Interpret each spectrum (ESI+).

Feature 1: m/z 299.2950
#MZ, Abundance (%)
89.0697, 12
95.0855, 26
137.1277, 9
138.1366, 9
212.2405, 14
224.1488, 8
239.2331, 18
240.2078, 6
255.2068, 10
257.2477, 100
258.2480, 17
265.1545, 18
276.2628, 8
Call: [M+H]+ of C19H38O2; a weak lead is Isopropyl palmitate, CCCCCCCCCCCCCCCC(=O)OC(C)C or something close to it. Class: Fatty Acyls. (p = 0.53). Eluted at 0.9 min.
Structure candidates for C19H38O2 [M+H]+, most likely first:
- 0.40 Isopropyl palmitate, CCCCCCCCCCCCCCCC(=O)OC(C)C
- 0.60 other
Peak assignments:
- 95.0855 C7H11+
- 257.2477 C16H33O2+

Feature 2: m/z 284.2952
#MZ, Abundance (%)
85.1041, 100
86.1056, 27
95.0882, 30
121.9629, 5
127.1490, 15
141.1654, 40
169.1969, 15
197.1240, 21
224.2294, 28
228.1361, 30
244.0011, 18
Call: Tentative composition C18H38NO+. Much of the strong signal is not assigned to this ion. Eluted at 1.4 min.

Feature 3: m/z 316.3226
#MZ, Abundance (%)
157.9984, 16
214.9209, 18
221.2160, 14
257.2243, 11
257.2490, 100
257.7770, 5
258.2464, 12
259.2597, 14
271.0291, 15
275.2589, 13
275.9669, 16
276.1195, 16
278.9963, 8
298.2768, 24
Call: Tentative composition C19H42NO2+. This scan alone may not settle the call. Much of the strong signal is not assigned to this ion. Eluted at 1.5 min.

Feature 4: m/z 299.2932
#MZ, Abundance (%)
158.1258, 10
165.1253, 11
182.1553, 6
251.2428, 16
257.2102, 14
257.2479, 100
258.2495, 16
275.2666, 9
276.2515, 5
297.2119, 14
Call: [M+H]+ of C19H38O2; a weak lead is Isopropyl palmitate, CCCCCCCCCCCCCCCC(=O)OC(C)C or something close to it. Class: Fatty Acyls. (p = 0.52). Eluted at 2.0 min.
Structure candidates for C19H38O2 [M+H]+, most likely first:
- 0.52 Isopropyl palmitate, CCCCCCCCCCCCCCCC(=O)OC(C)C
- 0.48 other
Peak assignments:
- 257.2479 C16H33O2+

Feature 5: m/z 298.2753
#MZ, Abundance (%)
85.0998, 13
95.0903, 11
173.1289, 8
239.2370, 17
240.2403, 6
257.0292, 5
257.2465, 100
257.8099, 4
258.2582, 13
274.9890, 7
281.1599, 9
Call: Tentative composition C18H36NO2+. This ion alone may not settle the call. (p = 0.58). Eluted at 2.1 min.
Peak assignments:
- 85.0998 C6H13+
- 239.2370 C16H31O+
- 257.2465 C16H33O2+

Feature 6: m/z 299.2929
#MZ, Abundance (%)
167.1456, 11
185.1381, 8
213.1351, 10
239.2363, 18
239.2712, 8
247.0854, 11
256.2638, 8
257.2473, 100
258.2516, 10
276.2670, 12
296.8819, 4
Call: [M+H]+ of C19H38O2; a weak lead is Isopropyl palmitate, CCCCCCCCCCCCCCCC(=O)OC(C)C or something close to it. Class: Fatty Acyls. (p = 0.50). Eluted at 2.6 min.
Structure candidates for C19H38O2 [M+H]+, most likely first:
- 0.39 Isopropyl palmitate, CCCCCCCCCCCCCCCC(=O)OC(C)C
- 0.61 other
Peak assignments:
- 239.2363 C16H31O+
- 239.2712 C17H35+
- 257.2473 C16H33O2+

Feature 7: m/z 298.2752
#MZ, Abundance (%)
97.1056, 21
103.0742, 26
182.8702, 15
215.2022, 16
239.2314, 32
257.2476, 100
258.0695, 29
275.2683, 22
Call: Tentative composition C18H36NO2+. (p = 0.66). Eluted at 2.9 min.
Peak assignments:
- 103.0742 C5H11O2+
- 215.2022 C13H27O2+
- 257.2476 C16H33O2+

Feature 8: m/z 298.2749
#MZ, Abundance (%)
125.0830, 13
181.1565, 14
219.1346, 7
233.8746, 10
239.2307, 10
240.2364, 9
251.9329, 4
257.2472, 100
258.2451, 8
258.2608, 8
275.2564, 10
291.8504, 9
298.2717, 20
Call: Tentative composition C18H36NO2+. This ion alone may not settle the call. (p = 0.75). Eluted at 3.3 min.
Peak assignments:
- 181.1565 C12H21O+
- 257.2472 C16H33O2+
- 258.2451 C15H32NO2+
- 298.2717 C18H36NO2+ precursor

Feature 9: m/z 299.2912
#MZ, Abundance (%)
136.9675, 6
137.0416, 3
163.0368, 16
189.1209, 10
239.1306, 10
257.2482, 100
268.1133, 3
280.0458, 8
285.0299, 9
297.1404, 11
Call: Tentative composition C19H39O2+. (p = 0.65). Eluted at 3.7 min.
Structure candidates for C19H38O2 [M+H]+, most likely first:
- 0.49 Isopropyl palmitate, CCCCCCCCCCCCCCCC(=O)OC(C)C
- 0.51 other
Peak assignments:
- 257.2482 C16H33O2+

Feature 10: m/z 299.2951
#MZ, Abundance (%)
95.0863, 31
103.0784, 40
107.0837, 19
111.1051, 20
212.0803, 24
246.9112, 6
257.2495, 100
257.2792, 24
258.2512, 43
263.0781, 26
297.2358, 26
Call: Tentative composition C19H39O2+. Much of the strong signal is not assigned to this ion. Eluted at 3.8 min.

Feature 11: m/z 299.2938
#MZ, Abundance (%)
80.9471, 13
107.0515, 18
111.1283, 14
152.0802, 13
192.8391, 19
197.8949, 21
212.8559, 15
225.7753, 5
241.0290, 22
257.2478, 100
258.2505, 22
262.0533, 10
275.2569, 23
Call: Ion C19H39O2+, likely [M+H]+ of C19H38O2; structure open. Eluted at 5.0 min.

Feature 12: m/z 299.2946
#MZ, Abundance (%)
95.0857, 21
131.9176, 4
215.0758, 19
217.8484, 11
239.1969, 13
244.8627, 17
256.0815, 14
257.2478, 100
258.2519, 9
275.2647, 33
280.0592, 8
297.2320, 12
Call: [M+H]+ of C19H38O2; a weak lead is Isopropyl palmitate, CCCCCCCCCCCCCCCC(=O)OC(C)C or something close to it. Class: Fatty Acyls. (p = 0.53). Eluted at 5.5 min.
Structure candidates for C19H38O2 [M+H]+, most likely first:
- 0.39 Isopropyl palmitate, CCCCCCCCCCCCCCCC(=O)OC(C)C
- 0.61 other
Peak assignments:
- 95.0857 C7H11+
- 257.2478 C16H33O2+

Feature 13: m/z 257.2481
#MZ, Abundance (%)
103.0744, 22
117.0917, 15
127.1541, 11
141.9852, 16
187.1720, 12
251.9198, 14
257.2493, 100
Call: Ion C16H33O2+, likely [M+H]+ of C16H32O2; structure open. Eluted at 5.8 min.

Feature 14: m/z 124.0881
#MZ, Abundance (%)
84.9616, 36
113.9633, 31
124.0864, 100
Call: Tentative composition C6H10N3+. This scan alone may not settle the call. Eluted at 5.9 min.

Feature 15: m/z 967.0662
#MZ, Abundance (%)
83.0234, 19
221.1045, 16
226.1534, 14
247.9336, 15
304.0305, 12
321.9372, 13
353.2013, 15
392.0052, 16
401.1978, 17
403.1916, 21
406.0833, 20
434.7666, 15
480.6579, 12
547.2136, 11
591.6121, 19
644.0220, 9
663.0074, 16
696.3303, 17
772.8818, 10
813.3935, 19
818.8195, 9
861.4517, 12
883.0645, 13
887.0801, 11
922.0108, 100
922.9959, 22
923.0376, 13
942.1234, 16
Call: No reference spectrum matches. Formula: undetermined. Mass differences fit C2H7N to 922.0108. Eluted at 5.9 min.

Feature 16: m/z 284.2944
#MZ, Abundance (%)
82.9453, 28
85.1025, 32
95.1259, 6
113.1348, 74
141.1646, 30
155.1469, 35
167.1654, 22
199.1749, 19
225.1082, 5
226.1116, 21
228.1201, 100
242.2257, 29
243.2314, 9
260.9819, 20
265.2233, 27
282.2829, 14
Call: Tentative composition C18H38NO+. Much of the strong signal is not assigned to this ion. Eluted at 6.6 min.

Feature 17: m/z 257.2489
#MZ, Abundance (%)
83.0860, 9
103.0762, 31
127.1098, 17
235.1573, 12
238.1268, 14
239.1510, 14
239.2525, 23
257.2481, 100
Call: Tentative composition C16H33O2+. Eluted at 6.9 min.

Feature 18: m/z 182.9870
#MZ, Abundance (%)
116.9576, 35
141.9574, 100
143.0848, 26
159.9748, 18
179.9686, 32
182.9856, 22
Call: Likely inorganic or metal-containing ion. This scan alone may not settle the call. (p = 0.68). Eluted at 7.0 min.

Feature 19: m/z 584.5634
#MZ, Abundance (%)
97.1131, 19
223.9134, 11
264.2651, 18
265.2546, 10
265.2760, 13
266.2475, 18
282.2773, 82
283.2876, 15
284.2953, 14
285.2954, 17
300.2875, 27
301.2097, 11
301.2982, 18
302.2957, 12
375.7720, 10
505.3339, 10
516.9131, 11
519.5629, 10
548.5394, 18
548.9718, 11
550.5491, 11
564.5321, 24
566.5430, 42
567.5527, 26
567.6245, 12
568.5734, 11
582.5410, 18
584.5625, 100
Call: Tentative composition C36H74NO4+. (p = 0.85). Eluted at 8.4 min.
Peak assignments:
- 264.2651 C18H34N+
- 265.2546 C18H33O+
- 266.2475 C17H32NO+
- 282.2773 C18H36NO+
- 284.2953 C18H38NO+
- 300.2875 C18H38NO2+
- 548.5394 C36H70NO2+
- 584.5625 C36H74NO4+ precursor

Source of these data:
Acquired on: maXis
Study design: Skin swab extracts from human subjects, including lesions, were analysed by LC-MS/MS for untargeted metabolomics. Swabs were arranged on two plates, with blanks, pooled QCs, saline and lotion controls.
Sample: run type: blank
Dataset: skin swabs
